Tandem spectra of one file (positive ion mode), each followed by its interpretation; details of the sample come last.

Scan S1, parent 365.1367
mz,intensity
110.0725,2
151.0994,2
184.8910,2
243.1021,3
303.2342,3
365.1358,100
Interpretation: Best ion formula, uncertain: C20H22NaO5+. This scan alone may not settle the call. Observed at 7.3 min.

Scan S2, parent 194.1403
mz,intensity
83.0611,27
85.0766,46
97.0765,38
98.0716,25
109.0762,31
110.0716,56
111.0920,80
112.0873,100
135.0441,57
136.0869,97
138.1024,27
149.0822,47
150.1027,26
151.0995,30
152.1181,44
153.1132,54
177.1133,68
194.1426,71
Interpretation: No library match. Ranked ion formulas (unconfirmed): C9H16N5+ (90% of fragment height). Top candidate: [M+H]+ of C9H15N5. Under C9H16N5+: assigned ions: 153.1132 C7H13N4+, 152.1181 C8H14N3+, 150.1027 C8H12N3+, 149.0822 C7H9N4+, 138.1024 C7H12N3+, 136.0869 C7H10N3+, 112.0873 C5H10N3+, 111.0920 C6H11N2+, 110.0716 C5H8N3+, 109.0762 C6H9N2+, 98.0716 C4H8N3+, 97.0765 C5H9N2+, 85.0766 C4H9N2+, 83.0611 C4H7N2+. Neutral losses: NH3 to 177.1133, C2H7N to 149.0822. Observed at 7.3 min.

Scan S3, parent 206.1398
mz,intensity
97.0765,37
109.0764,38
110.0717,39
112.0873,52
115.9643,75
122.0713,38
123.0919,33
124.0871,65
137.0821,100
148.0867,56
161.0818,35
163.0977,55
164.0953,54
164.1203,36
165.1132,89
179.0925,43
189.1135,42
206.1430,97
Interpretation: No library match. No formula scored well. Neutral losses: NH3 to 189.1135, C2H7N to 161.0818. Small ions: 148.0867 C8H10N3+, 109.0764 C6H9N2+, 97.0765 C5H9N2+. Observed at 7.3 min.

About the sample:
Listed for the study as a whole: Homo sapiens, environmental samples
MS platform: Orbitrap (Q-Exactive)
Preparation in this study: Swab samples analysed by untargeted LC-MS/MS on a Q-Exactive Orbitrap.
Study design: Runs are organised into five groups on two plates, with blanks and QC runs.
Material: swab
MassIVE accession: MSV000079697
